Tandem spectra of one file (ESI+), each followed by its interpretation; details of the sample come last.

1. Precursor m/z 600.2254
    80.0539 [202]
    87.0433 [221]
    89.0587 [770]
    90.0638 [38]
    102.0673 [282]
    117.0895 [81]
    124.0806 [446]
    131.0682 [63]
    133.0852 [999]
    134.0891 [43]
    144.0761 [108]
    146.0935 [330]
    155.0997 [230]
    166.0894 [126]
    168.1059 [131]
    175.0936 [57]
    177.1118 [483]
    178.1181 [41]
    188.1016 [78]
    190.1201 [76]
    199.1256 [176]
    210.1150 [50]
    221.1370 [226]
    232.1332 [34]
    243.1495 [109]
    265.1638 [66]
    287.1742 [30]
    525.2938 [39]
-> By mass alone: 144.0761 C5H10N3O2+, 89.0587 C4H9O2+, 87.0433 C4H7O2+. Possible markers: 89.0587 (polyethylene glycol unit). Observed at 272 s.

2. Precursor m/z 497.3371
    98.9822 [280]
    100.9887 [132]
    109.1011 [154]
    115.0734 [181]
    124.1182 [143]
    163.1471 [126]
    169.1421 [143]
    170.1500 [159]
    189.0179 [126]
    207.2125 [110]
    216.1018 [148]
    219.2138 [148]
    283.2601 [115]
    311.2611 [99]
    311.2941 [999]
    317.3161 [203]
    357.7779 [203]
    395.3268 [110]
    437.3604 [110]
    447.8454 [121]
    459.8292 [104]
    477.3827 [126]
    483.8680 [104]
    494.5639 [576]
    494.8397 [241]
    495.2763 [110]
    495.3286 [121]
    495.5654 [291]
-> By mass alone: 163.1471 C12H19+, 109.1011 C8H13+. Observed at 484 s.

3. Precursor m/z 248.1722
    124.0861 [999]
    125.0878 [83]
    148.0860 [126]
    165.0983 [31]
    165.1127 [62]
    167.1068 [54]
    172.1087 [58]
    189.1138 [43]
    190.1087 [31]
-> Tentative composition C16H23O2+. What was isolated is the M+1 isotope of that ion. Observed at 630 s.

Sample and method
Organism or sample type: Homo sapiens
Mass spectrometer: maXis impact HD
Study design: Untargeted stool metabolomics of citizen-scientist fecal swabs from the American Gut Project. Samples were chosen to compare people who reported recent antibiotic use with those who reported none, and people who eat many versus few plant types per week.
Material: stool (fecal swab)
Extract: 90% ethanol-water
Method: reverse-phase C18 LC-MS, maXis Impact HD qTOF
Dataset: American Gut Phase 1 - Metabolomics
Keywords: human, stool, fecal, metabolome
Accession: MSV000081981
